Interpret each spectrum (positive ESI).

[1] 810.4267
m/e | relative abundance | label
95.0859 | 17 | C7H11+
109.1014 | 14 | C8H13+
123.1171 | 18 | C9H15+
135.1165 | 11 | C10H15+
137.1324 | 10 | C10H17+
149.1325 | 21 | C11H17+
177.1636 | 14 | C13H21+
189.1642 | 23 | C14H21+
191.1792 | 66 | C14H23+
201.1636 | 44 | C15H21+
203.1795 | 56 | C15H23+
205.1949 | 88 | C15H25+
217.1944 | 20 | C16H25+
235.1693 | 12 | C15H23O2+
247.1689 | 42 | C16H23O2+
261.1844 | 29 | C17H25O2+
393.3527 | 25 | C29H45+
439.3568 | 100 | C30H47O2+
Annotation?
Best ion formula, uncertain: C41H64NO15+. Eluted at 407 s.
Candidates for C41H60O15 [M+NH4]+, with the chance of each: Betavulgaroside II, CC1(C)CCC2(C(=O)O)CCC3(C)C(=CCC4C5(C)CCC(OC6OC(C(=O)O)C7OC(O)(C(=O)O)C(OCC(=O)O)OC7C6O)C(C)(C)C5CCC43C)C2C1: 0.19; CC1(C)CCC2(C(=O)OC3OC(C(=O)O)C(O)C(O)C3O)CCC3(C)C(=CCC4C5(C)CCC(OC6OC(C(=O)O)C(=O)OC6O)C(C)(C)C5CCC43C)C2C1 (in silico): 0.04; not listed: 0.77

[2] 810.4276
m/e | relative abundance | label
95.0860 | 27 | C7H11+
109.1013 | 16 | C8H13+
121.1014 | 12 | C9H13+
123.1169 | 12 | C9H15+
135.1168 | 15 | C10H15+
137.1326 | 13 | C10H17+
149.1325 | 21 | C11H17+
177.1641 | 13 | C13H21+
189.1636 | 30 | C14H21+
191.1793 | 76 | C14H23+
201.1638 | 40 | C15H21+
203.1793 | 59 | C15H23+
205.1950 | 80 | C15H25+
217.1946 | 23 | C16H25+
247.1688 | 45 | C16H23O2+
261.1842 | 24 | C17H25O2+
393.3531 | 28 | C29H45+
439.3568 | 100 | C30H47O2+
Annotation?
Ion C41H64NO15+, likely [M+NH4]+ of C41H60O15; structure open. Eluted at 398 s.
Candidates for C41H60O15 [M+NH4]+, with the chance of each: Betavulgaroside II, CC1(C)CCC2(C(=O)O)CCC3(C)C(=CCC4C5(C)CCC(OC6OC(C(=O)O)C7OC(O)(C(=O)O)C(OCC(=O)O)OC7C6O)C(C)(C)C5CCC43C)C2C1: 0.19; CC1(C)CCC2(C(=O)OC3OC(C(=O)O)C(O)C(O)C3O)CCC3(C)C(=CCC4C5(C)CCC(OC6OC(C(=O)O)C(=O)OC6O)C(C)(C)C5CCC43C)C2C1 (in silico): 0.04; not listed: 0.77

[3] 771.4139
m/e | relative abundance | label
56.0464 | 2 | 
179.9421 | 2 | 
184.0731 | 6 | C9H12O4+•
325.1982 | 3 | C16H30NaO5+
458.9045 | 2 | 
469.2033 | 15 | C21H34NaO10+
489.4310 | 2 | C32H57O3+
543.2772 | 26 | C25H44NaO11+
686.1616 | 2 | 
746.4350 | 2 | 
771.4130 | 100 | precursor
Best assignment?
Ion C37H64NaO15+, likely [M+Na]+ of C37H64O15; structure open. A better scan would help confirm this. Eluted at 405 s.

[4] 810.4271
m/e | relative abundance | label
95.0859 | 22 | C7H11+
109.1012 | 19 | C8H13+
121.1015 | 13 | C9H13+
123.1168 | 16 | C9H15+
135.1169 | 13 | C10H15+
137.1324 | 16 | C10H17+
149.1329 | 24 | C11H17+
189.1639 | 25 | C14H21+
191.1793 | 81 | C14H23+
201.1640 | 34 | C15H21+
203.1790 | 49 | C15H23+
205.1949 | 87 | C15H25+
217.1950 | 15 | C16H25+
235.1693 | 13 | C15H23O2+
247.1691 | 57 | C16H23O2+
261.1841 | 30 | C17H25O2+
393.3529 | 31 | C29H45+
439.3564 | 100 | C30H47O2+
What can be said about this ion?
Best ion formula, uncertain: C41H64NO15+. Eluted at 405 s.
Candidates for C41H60O15 [M+NH4]+, with the chance of each: Betavulgaroside II, CC1(C)CCC2(C(=O)O)CCC3(C)C(=CCC4C5(C)CCC(OC6OC(C(=O)O)C7OC(O)(C(=O)O)C(OCC(=O)O)OC7C6O)C(C)(C)C5CCC43C)C2C1: 0.19; CC1(C)CCC2(C(=O)OC3OC(C(=O)O)C(O)C(O)C3O)CCC3(C)C(=CCC4C5(C)CCC(OC6OC(C(=O)O)C(=O)OC6O)C(C)(C)C5CCC43C)C2C1 (in silico): 0.03; not listed: 0.78

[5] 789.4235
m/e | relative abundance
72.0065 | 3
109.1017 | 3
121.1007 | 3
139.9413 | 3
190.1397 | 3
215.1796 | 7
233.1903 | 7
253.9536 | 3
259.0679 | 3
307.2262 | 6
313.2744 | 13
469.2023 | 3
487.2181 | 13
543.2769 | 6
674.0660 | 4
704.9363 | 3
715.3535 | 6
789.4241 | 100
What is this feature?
Low-mass fragments fit 121.1007 C9H13+, 109.1017 C8H13+. Eluted at 388 s.

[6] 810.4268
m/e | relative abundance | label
95.0859 | 16 | C7H11+
109.1015 | 14 | C8H13+
123.1171 | 15 | C9H15+
135.1169 | 15 | C10H15+
149.1327 | 26 | C11H17+
177.1638 | 12 | C13H21+
189.1643 | 19 | C14H21+
191.1793 | 66 | C14H23+
201.1635 | 31 | C15H21+
203.1792 | 47 | C15H23+
205.1949 | 79 | C15H25+
217.1953 | 15 | C16H25+
235.1688 | 13 | C15H23O2+
247.1693 | 45 | C16H23O2+
261.1850 | 22 | C17H25O2+
289.2159 | 11 | C19H29O2+
393.3509 | 22 | C29H45+
439.3568 | 100 | C30H47O2+
Annotation?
Best ion formula, uncertain: C41H64NO15+. Eluted at 394 s.
Candidates for C41H60O15 [M+NH4]+, with the chance of each: Betavulgaroside II, CC1(C)CCC2(C(=O)O)CCC3(C)C(=CCC4C5(C)CCC(OC6OC(C(=O)O)C7OC(O)(C(=O)O)C(OCC(=O)O)OC7C6O)C(C)(C)C5CCC43C)C2C1: 0.19; CC1(C)CCC2(C(=O)OC3OC(C(=O)O)C(O)C(O)C3O)CCC3(C)C(=CCC4C5(C)CCC(OC6OC(C(=O)O)C(=O)OC6O)C(C)(C)C5CCC43C)C2C1 (in silico): 0.04; not listed: 0.77

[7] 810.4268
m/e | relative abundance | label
95.0858 | 19 | C7H11+
109.1015 | 20 | C8H13+
123.1166 | 18 | C9H15+
137.1326 | 16 | C10H17+
149.1320 | 22 | C11H17+
177.1635 | 16 | C13H21+
189.1631 | 24 | C14H21+
191.1792 | 64 | C14H23+
201.1634 | 37 | C15H21+
203.1793 | 44 | C15H23+
205.1950 | 73 | C15H25+
215.1798 | 7 | C16H23+
217.1952 | 17 | C16H25+
235.1677 | 19 | 
247.1689 | 46 | C16H23O2+
261.1858 | 22 | C17H25O2+
393.3491 | 21 | 
439.3574 | 100 | C30H47O2+
Best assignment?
Best ion formula, uncertain: C41H64NO15+. Eluted at 393 s.
Candidates for C41H60O15 [M+NH4]+, with the chance of each: Betavulgaroside II, CC1(C)CCC2(C(=O)O)CCC3(C)C(=CCC4C5(C)CCC(OC6OC(C(=O)O)C7OC(O)(C(=O)O)C(OCC(=O)O)OC7C6O)C(C)(C)C5CCC43C)C2C1: 0.19; CC1(C)CCC2(C(=O)OC3OC(C(=O)O)C(O)C(O)C3O)CCC3(C)C(=CCC4C5(C)CCC(OC6OC(C(=O)O)C(=O)OC6O)C(C)(C)C5CCC43C)C2C1 (in silico): 0.03; not listed: 0.78

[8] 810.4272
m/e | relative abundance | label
95.0859 | 20 | C7H11+
109.1014 | 18 | C8H13+
121.1013 | 13 | C9H13+
135.1167 | 13 | C10H15+
137.1324 | 14 | C10H17+
149.1325 | 29 | C11H17+
177.1636 | 14 | C13H21+
189.1629 | 18 | C14H21+
191.1790 | 61 | C14H23+
201.1634 | 37 | C15H21+
203.1795 | 45 | C15H23+
205.1948 | 84 | C15H25+
217.1949 | 12 | C16H25+
235.1679 | 17 | 
247.1694 | 45 | C16H23O2+
261.1846 | 32 | C17H25O2+
393.3500 | 30 | 
439.3572 | 100 | C30H47O2+
Identity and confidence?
Ion C41H64NO15+, likely [M+NH4]+ of C41H60O15; structure open. Eluted at 400 s.
Candidates for C41H60O15 [M+NH4]+, with the chance of each: Betavulgaroside II, CC1(C)CCC2(C(=O)O)CCC3(C)C(=CCC4C5(C)CCC(OC6OC(C(=O)O)C7OC(O)(C(=O)O)C(OCC(=O)O)OC7C6O)C(C)(C)C5CCC43C)C2C1: 0.19; CC1(C)CCC2(C(=O)OC3OC(C(=O)O)C(O)C(O)C3O)CCC3(C)C(=CCC4C5(C)CCC(OC6OC(C(=O)O)C(=O)OC6O)C(C)(C)C5CCC43C)C2C1 (in silico): 0.04; not listed: 0.77

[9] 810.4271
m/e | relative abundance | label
95.0860 | 21 | C7H11+
109.1015 | 15 | C8H13+
123.1167 | 9 | C9H15+
137.1326 | 14 | C10H17+
149.1327 | 25 | C11H17+
177.1638 | 14 | C13H21+
189.1635 | 21 | C14H21+
191.1793 | 69 | C14H23+
201.1633 | 36 | C15H21+
203.1792 | 47 | C15H23+
205.1949 | 70 | C15H25+
217.1952 | 19 | C16H25+
235.1691 | 16 | C15H23O2+
247.1691 | 53 | C16H23O2+
261.1847 | 17 | C17H25O2+
289.2160 | 12 | C19H29O2+
393.3516 | 23 | C29H45+
439.3569 | 100 | C30H47O2+
Identity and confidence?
Best ion formula, uncertain: C41H64NO15+. Eluted at 409 s.
Candidates for C41H60O15 [M+NH4]+, with the chance of each: Betavulgaroside II, CC1(C)CCC2(C(=O)O)CCC3(C)C(=CCC4C5(C)CCC(OC6OC(C(=O)O)C7OC(O)(C(=O)O)C(OCC(=O)O)OC7C6O)C(C)(C)C5CCC43C)C2C1: 0.19; CC1(C)CCC2(C(=O)OC3OC(C(=O)O)C(O)C(O)C3O)CCC3(C)C(=CCC4C5(C)CCC(OC6OC(C(=O)O)C(=O)OC6O)C(C)(C)C5CCC43C)C2C1 (in silico): 0.03; not listed: 0.78

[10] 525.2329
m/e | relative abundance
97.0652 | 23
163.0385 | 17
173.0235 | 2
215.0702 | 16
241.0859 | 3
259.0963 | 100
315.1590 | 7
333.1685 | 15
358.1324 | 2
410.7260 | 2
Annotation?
Low-mass fragments fit 97.0652 C6H9O+. Formula candidates: C23H39N2NaO8P+, score 0.13. Eluted at 404 s.

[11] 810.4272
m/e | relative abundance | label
95.0858 | 13 | C7H11+
109.1015 | 15 | C8H13+
123.1168 | 10 | C9H15+
135.1169 | 12 | C10H15+
137.1319 | 9 | C10H17+
149.1322 | 22 | C11H17+
177.1634 | 13 | C13H21+
189.1639 | 21 | C14H21+
191.1795 | 67 | C14H23+
201.1639 | 32 | C15H21+
203.1794 | 40 | C15H23+
205.1950 | 73 | C15H25+
217.1951 | 21 | C16H25+
235.1692 | 14 | C15H23O2+
247.1685 | 38 | C16H23O2+
261.1849 | 22 | C17H25O2+
393.3500 | 21 | 
439.3567 | 100 | C30H47O2+
Identity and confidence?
Best ion formula, uncertain: C41H64NO15+. Eluted at 389 s.
Candidates for C41H60O15 [M+NH4]+, with the chance of each: Betavulgaroside II, CC1(C)CCC2(C(=O)O)CCC3(C)C(=CCC4C5(C)CCC(OC6OC(C(=O)O)C7OC(O)(C(=O)O)C(OCC(=O)O)OC7C6O)C(C)(C)C5CCC43C)C2C1: 0.19; CC1(C)CCC2(C(=O)OC3OC(C(=O)O)C(O)C(O)C3O)CCC3(C)C(=CCC4C5(C)CCC(OC6OC(C(=O)O)C(=O)OC6O)C(C)(C)C5CCC43C)C2C1 (in silico): 0.03; not listed: 0.78

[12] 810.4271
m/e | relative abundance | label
95.0861 | 18 | C7H11+
109.1014 | 14 | C8H13+
123.1170 | 16 | C9H15+
137.1326 | 16 | C10H17+
149.1325 | 23 | C11H17+
177.1633 | 14 | C13H21+
189.1638 | 24 | C14H21+
191.1792 | 74 | C14H23+
201.1638 | 38 | C15H21+
203.1795 | 52 | C15H23+
205.1950 | 73 | C15H25+
217.1961 | 18 | C16H25+
235.1693 | 15 | C15H23O2+
247.1690 | 50 | C16H23O2+
249.1852 | 13 | C16H25O2+
261.1852 | 26 | C17H25O2+
393.3528 | 24 | C29H45+
439.3565 | 100 | C30H47O2+
What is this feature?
Best ion formula, uncertain: C41H64NO15+. Eluted at 401 s.
Candidates for C41H60O15 [M+NH4]+, with the chance of each: Betavulgaroside II, CC1(C)CCC2(C(=O)O)CCC3(C)C(=CCC4C5(C)CCC(OC6OC(C(=O)O)C7OC(O)(C(=O)O)C(OCC(=O)O)OC7C6O)C(C)(C)C5CCC43C)C2C1: 0.19; CC1(C)CCC2(C(=O)OC3OC(C(=O)O)C(O)C(O)C3O)CCC3(C)C(=CCC4C5(C)CCC(OC6OC(C(=O)O)C(=O)OC6O)C(C)(C)C5CCC43C)C2C1 (in silico): 0.03; not listed: 0.78

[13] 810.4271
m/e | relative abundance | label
81.0704 | 12 | C6H9+
95.0858 | 17 | C7H11+
109.1013 | 19 | C8H13+
123.1170 | 16 | C9H15+
137.1324 | 14 | C10H17+
149.1324 | 19 | C11H17+
177.1635 | 16 | C13H21+
189.1636 | 19 | C14H21+
191.1794 | 71 | C14H23+
201.1638 | 30 | C15H21+
203.1793 | 52 | C15H23+
205.1949 | 63 | C15H25+
217.1953 | 17 | C16H25+
235.1693 | 14 | C15H23O2+
247.1688 | 52 | C16H23O2+
261.1848 | 24 | C17H25O2+
393.3512 | 19 | C29H45+
439.3567 | 100 | C30H47O2+
What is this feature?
Best ion formula, uncertain: C41H64NO15+. Eluted at 390 s.
Candidates for C41H60O15 [M+NH4]+, with the chance of each: Betavulgaroside II, CC1(C)CCC2(C(=O)O)CCC3(C)C(=CCC4C5(C)CCC(OC6OC(C(=O)O)C7OC(O)(C(=O)O)C(OCC(=O)O)OC7C6O)C(C)(C)C5CCC43C)C2C1: 0.19; CC1(C)CCC2(C(=O)OC3OC(C(=O)O)C(O)C(O)C3O)CCC3(C)C(=CCC4C5(C)CCC(OC6OC(C(=O)O)C(=O)OC6O)C(C)(C)C5CCC43C)C2C1 (in silico): 0.04; not listed: 0.77

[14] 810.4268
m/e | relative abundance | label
95.0860 | 17 | C7H11+
109.1014 | 14 | C8H13+
123.1168 | 16 | C9H15+
135.1171 | 10 | C10H15+
137.1326 | 11 | C10H17+
149.1324 | 20 | C11H17+
177.1638 | 12 | C13H21+
189.1634 | 22 | C14H21+
191.1793 | 73 | C14H23+
201.1636 | 35 | C15H21+
203.1792 | 40 | C15H23+
205.1951 | 73 | C15H25+
217.1952 | 17 | C16H25+
235.1697 | 17 | C15H23O2+
247.1689 | 48 | C16H23O2+
261.1848 | 21 | C17H25O2+
393.3519 | 22 | C29H45+
439.3563 | 100 | C30H47O2+
Best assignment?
Best ion formula, uncertain: C41H64NO15+. Eluted at 396 s.
Candidates for C41H60O15 [M+NH4]+, with the chance of each: Betavulgaroside II, CC1(C)CCC2(C(=O)O)CCC3(C)C(=CCC4C5(C)CCC(OC6OC(C(=O)O)C7OC(O)(C(=O)O)C(OCC(=O)O)OC7C6O)C(C)(C)C5CCC43C)C2C1: 0.19; CC1(C)CCC2(C(=O)OC3OC(C(=O)O)C(O)C(O)C3O)CCC3(C)C(=CCC4C5(C)CCC(OC6OC(C(=O)O)C(=O)OC6O)C(C)(C)C5CCC43C)C2C1 (in silico): 0.03; not listed: 0.78

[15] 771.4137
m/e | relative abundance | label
65.8986 | 1 | 
119.9428 | 1 | 
122.1064 | 1 | 
147.1164 | 1 | 
184.0730 | 2 | C9H12O4+•
193.1223 | 1 | C12H17O2+
211.1329 | 2 | C12H19O3+
251.1246 | 1 | C12H20NaO4+
267.1595 | 1 | C15H23O4+
272.7056 | 1 | 
325.1982 | 2 | C16H30NaO5+
441.2272 | 1 | 
469.2041 | 14 | C21H34NaO10+
543.2770 | 20 | C25H44NaO11+
609.3595 | 1 | C31H54NaO10+
771.4129 | 100 | precursor
Annotation?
Ion C37H64NaO15+, likely [M+Na]+ of C37H64O15; structure open. Eluted at 406 s.

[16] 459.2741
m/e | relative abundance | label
81.0341 | 21 | C5H5O+
83.0860 | 12 | C6H11+
95.0495 | 9 | C6H7O+
105.0701 | 7 | C8H9+
133.1013 | 8 | C10H13+
147.1168 | 7 | C11H15+
157.1012 | 9 | C12H13+
175.1111 | 7 | C12H15O+
189.1116 | 10 | C9H17O4+
193.1220 | 36 | C12H17O2+
273.1490 | 10 | C17H21O3+
339.2290 | 9 | 
349.2159 | 18 | C24H29O2+
367.2271 | 40 | C24H31O3+ (loss of C3H8O3)
385.2358 | 48 | 
403.2458 | 12 | 
441.2632 | 8 | C27H37O5+ (loss of H2O)
459.2739 | 100 | precursor
Annotation?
Composition C27H39O6+; not identified further. Eluted at 391 s.

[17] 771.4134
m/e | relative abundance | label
184.0730 | 2 | C9H12O4+•
185.0768 | 1 | 
193.1223 | 1 | C12H17O2+
325.1984 | 4 | C16H30NaO5+
333.2864 | 1 | 
469.2050 | 23 | C21H34NaO10+
475.9217 | 1 | 
543.2750 | 13 | 
626.3319 | 1 | 
771.4135 | 100 | precursor
What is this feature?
Ion C37H64NaO15+, likely [M+Na]+ of C37H64O15; structure open. Eluted at 407 s.

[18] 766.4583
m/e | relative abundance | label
60.0258 | 4 | 
81.0340 | 6 | C5H5O+
184.0748 | 6 | C12H10NO+
189.1129 | 6 | C9H17O4+
193.1218 | 13 | C12H17O2+
211.1328 | 12 | C12H19O3+
267.1328 | 8 | 
267.1591 | 100 | C15H23O4+
285.1708 | 14 | 
341.6936 | 6 | 
346.0708 | 6 | C20H12NO5+
367.2255 | 11 | 
385.2394 | 9 | 
433.2590 | 7 | 
459.2746 | 55 | 
477.2852 | 23 | 
Which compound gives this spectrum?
Ion C37H68NO15+, likely [M+NH4]+ of C37H64O15; structure open. This ion alone may not settle the call. Eluted at 408 s.

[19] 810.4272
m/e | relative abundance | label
95.0861 | 25 | C7H11+
109.1013 | 16 | C8H13+
123.1171 | 12 | C9H15+
137.1325 | 13 | C10H17+
149.1328 | 21 | C11H17+
177.1637 | 14 | C13H21+
189.1632 | 22 | C14H21+
191.1793 | 66 | C14H23+
201.1635 | 34 | C15H21+
203.1795 | 57 | C15H23+
205.1951 | 78 | C15H25+
215.1794 | 12 | C16H23+
217.1949 | 17 | C16H25+
235.1686 | 16 | C15H23O2+
247.1687 | 38 | C16H23O2+
261.1849 | 24 | C17H25O2+
393.3523 | 20 | C29H45+
439.3571 | 100 | C30H47O2+
What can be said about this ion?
Ion C41H64NO15+, likely [M+NH4]+ of C41H60O15; structure open. Eluted at 402 s.
Candidates for C41H60O15 [M+NH4]+, with the chance of each: Betavulgaroside II, CC1(C)CCC2(C(=O)O)CCC3(C)C(=CCC4C5(C)CCC(OC6OC(C(=O)O)C7OC(O)(C(=O)O)C(OCC(=O)O)OC7C6O)C(C)(C)C5CCC43C)C2C1: 0.19; CC1(C)CCC2(C(=O)OC3OC(C(=O)O)C(O)C(O)C3O)CCC3(C)C(=CCC4C5(C)CCC(OC6OC(C(=O)O)C(=O)OC6O)C(C)(C)C5CCC43C)C2C1 (in silico): 0.04; not listed: 0.77

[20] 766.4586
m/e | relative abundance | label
81.0341 | 5 | C5H5O+
83.0859 | 4 | C6H11+
95.0495 | 3 | 
111.0807 | 3 | 
175.1116 | 5 | C12H15O+
193.1223 | 24 | C12H17O2+
211.1324 | 14 | C12H19O3+
249.1486 | 3 | 
267.1589 | 100 | C15H23O4+
273.1479 | 3 | 
285.1691 | 14 | C15H25O5+
349.2155 | 6 | C24H29O2+
367.2277 | 12 | C24H31O3+
385.2366 | 8 | C24H33O4+
433.2587 | 13 | 
441.2646 | 6 | 
459.2735 | 57 | 
477.2844 | 41 | 
What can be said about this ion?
Ion C37H68NO15+, likely [M+NH4]+ of C37H64O15; structure open. This ion alone may not settle the call. Eluted at 406 s.

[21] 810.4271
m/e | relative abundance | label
95.0859 | 16 | C7H11+
109.1015 | 16 | C8H13+
121.1013 | 10 | C9H13+
123.1169 | 12 | C9H15+
135.1171 | 10 | C10H15+
149.1327 | 23 | C11H17+
177.1638 | 10 | C13H21+
189.1635 | 20 | C14H21+
191.1792 | 65 | C14H23+
201.1637 | 29 | C15H21+
203.1793 | 50 | C15H23+
205.1949 | 74 | C15H25+
217.1950 | 14 | C16H25+
247.1686 | 40 | C16H23O2+
261.1846 | 20 | C17H25O2+
289.2166 | 10 | C19H29O2+
393.3522 | 26 | C29H45+
439.3568 | 100 | C30H47O2+
What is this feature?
Best ion formula, uncertain: C41H64NO15+. Eluted at 392 s.
Candidates for C41H60O15 [M+NH4]+, with the chance of each: Betavulgaroside II, CC1(C)CCC2(C(=O)O)CCC3(C)C(=CCC4C5(C)CCC(OC6OC(C(=O)O)C7OC(O)(C(=O)O)C(OCC(=O)O)OC7C6O)C(C)(C)C5CCC43C)C2C1: 0.19; CC1(C)CCC2(C(=O)OC3OC(C(=O)O)C(O)C(O)C3O)CCC3(C)C(=CCC4C5(C)CCC(OC6OC(C(=O)O)C(=O)OC6O)C(C)(C)C5CCC43C)C2C1 (in silico): 0.03; not listed: 0.78

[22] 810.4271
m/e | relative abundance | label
95.0860 | 20 | C7H11+
109.1015 | 14 | C8H13+
123.1171 | 13 | C9H15+
135.1171 | 10 | C10H15+
137.1327 | 15 | C10H17+
149.1326 | 26 | C11H17+
177.1638 | 17 | C13H21+
189.1637 | 21 | C14H21+
191.1793 | 80 | C14H23+
201.1639 | 44 | C15H21+
203.1794 | 50 | C15H23+
205.1950 | 75 | C15H25+
217.1953 | 15 | C16H25+
235.1690 | 16 | C15H23O2+
247.1688 | 47 | C16H23O2+
261.1847 | 22 | C17H25O2+
393.3512 | 25 | C29H45+
439.3571 | 100 | C30H47O2+
Identity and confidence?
Best ion formula, uncertain: C41H64NO15+. Eluted at 406 s.
Candidates for C41H60O15 [M+NH4]+, with the chance of each: Betavulgaroside II, CC1(C)CCC2(C(=O)O)CCC3(C)C(=CCC4C5(C)CCC(OC6OC(C(=O)O)C7OC(O)(C(=O)O)C(OCC(=O)O)OC7C6O)C(C)(C)C5CCC43C)C2C1: 0.19; CC1(C)CCC2(C(=O)OC3OC(C(=O)O)C(O)C(O)C3O)CCC3(C)C(=CCC4C5(C)CCC(OC6OC(C(=O)O)C(=O)OC6O)C(C)(C)C5CCC43C)C2C1 (in silico): 0.03; not listed: 0.78

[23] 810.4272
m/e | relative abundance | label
95.0858 | 18 | C7H11+
109.1015 | 17 | C8H13+
123.1170 | 17 | C9H15+
137.1325 | 17 | C10H17+
149.1325 | 20 | C11H17+
177.1637 | 17 | C13H21+
189.1635 | 23 | C14H21+
191.1795 | 63 | C14H23+
201.1638 | 30 | C15H21+
203.1797 | 49 | C15H23+
205.1952 | 73 | C15H25+
217.1949 | 16 | C16H25+
235.1691 | 15 | C15H23O2+
245.2271 | 9 | C18H29+
247.1693 | 45 | C16H23O2+
261.1855 | 18 | C17H25O2+
393.3506 | 28 | C29H45+
439.3571 | 100 | C30H47O2+
What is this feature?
Ion C41H64NO15+, likely [M+NH4]+ of C41H60O15; structure open. Eluted at 388 s.
Candidates for C41H60O15 [M+NH4]+, with the chance of each: Betavulgaroside II, CC1(C)CCC2(C(=O)O)CCC3(C)C(=CCC4C5(C)CCC(OC6OC(C(=O)O)C7OC(O)(C(=O)O)C(OCC(=O)O)OC7C6O)C(C)(C)C5CCC43C)C2C1: 0.19; CC1(C)CCC2(C(=O)OC3OC(C(=O)O)C(O)C(O)C3O)CCC3(C)C(=CCC4C5(C)CCC(OC6OC(C(=O)O)C(=O)OC6O)C(C)(C)C5CCC43C)C2C1 (in silico): 0.04; not listed: 0.77

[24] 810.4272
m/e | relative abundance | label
95.0858 | 17 | C7H11+
109.1015 | 15 | C8H13+
123.1168 | 11 | C9H15+
137.1323 | 15 | C10H17+
149.1327 | 17 | C11H17+
177.1635 | 10 | C13H21+
189.1635 | 23 | C14H21+
191.1792 | 66 | C14H23+
201.1635 | 31 | C15H21+
203.1796 | 45 | C15H23+
205.1951 | 70 | C15H25+
217.1947 | 18 | C16H25+
235.1693 | 13 | C15H23O2+
247.1691 | 38 | C16H23O2+
261.1846 | 20 | C17H25O2+
289.2160 | 11 | C19H29O2+
393.3507 | 20 | C29H45+
439.3569 | 100 | C30H47O2+
Annotation?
Best ion formula, uncertain: C41H64NO15+. Eluted at 404 s.
Candidates for C41H60O15 [M+NH4]+, with the chance of each: Betavulgaroside II, CC1(C)CCC2(C(=O)O)CCC3(C)C(=CCC4C5(C)CCC(OC6OC(C(=O)O)C7OC(O)(C(=O)O)C(OCC(=O)O)OC7C6O)C(C)(C)C5CCC43C)C2C1: 0.19; CC1(C)CCC2(C(=O)OC3OC(C(=O)O)C(O)C(O)C3O)CCC3(C)C(=CCC4C5(C)CCC(OC6OC(C(=O)O)C(=O)OC6O)C(C)(C)C5CCC43C)C2C1 (in silico): 0.04; not listed: 0.77

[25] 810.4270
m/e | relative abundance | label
95.0859 | 20 | C7H11+
109.1014 | 16 | C8H13+
123.1172 | 13 | C9H15+
135.1167 | 13 | C10H15+
137.1322 | 13 | C10H17+
149.1327 | 20 | C11H17+
177.1637 | 18 | C13H21+
189.1636 | 17 | C14H21+
191.1793 | 70 | C14H23+
201.1635 | 34 | C15H21+
203.1794 | 55 | C15H23+
205.1951 | 74 | C15H25+
217.1945 | 19 | C16H25+
235.1692 | 15 | C15H23O2+
247.1690 | 42 | C16H23O2+
261.1850 | 21 | C17H25O2+
393.3492 | 24 | 
439.3571 | 100 | C30H47O2+
Which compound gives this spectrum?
Best ion formula, uncertain: C41H64NO15+. Eluted at 397 s.
Candidates for C41H60O15 [M+NH4]+, with the chance of each: Betavulgaroside II, CC1(C)CCC2(C(=O)O)CCC3(C)C(=CCC4C5(C)CCC(OC6OC(C(=O)O)C7OC(O)(C(=O)O)C(OCC(=O)O)OC7C6O)C(C)(C)C5CCC43C)C2C1: 0.19; CC1(C)CCC2(C(=O)OC3OC(C(=O)O)C(O)C(O)C3O)CCC3(C)C(=CCC4C5(C)CCC(OC6OC(C(=O)O)C(=O)OC6O)C(C)(C)C5CCC43C)C2C1 (in silico): 0.03; not listed: 0.78

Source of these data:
Source: Amelanchier arborea
Instrument: Orbitrap Fusion
Material: leaf
Setting: botanical garden, adult live plants
Dataset: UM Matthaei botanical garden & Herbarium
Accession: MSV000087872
